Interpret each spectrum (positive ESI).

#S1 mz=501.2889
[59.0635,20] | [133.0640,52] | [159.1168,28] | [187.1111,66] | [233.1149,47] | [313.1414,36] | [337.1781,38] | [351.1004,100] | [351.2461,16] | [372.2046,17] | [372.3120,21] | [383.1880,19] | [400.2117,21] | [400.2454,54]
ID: By mass alone: 159.1168 C12H15+. Retention time: 1.1 min.

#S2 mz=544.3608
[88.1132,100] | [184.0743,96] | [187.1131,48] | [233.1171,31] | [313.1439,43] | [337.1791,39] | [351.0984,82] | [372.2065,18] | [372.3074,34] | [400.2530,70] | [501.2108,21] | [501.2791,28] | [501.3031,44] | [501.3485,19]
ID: Unassigned. Retention time: 1.1 min.

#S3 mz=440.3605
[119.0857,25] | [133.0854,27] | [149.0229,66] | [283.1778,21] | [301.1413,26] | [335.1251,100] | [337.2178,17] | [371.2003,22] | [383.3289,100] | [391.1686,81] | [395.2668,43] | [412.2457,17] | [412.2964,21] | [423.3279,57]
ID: By mass alone: 119.0857 C9H11+. Retention time: 1.1 min.

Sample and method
Method: QTOF positive mode
Run type: pooled QC
Study: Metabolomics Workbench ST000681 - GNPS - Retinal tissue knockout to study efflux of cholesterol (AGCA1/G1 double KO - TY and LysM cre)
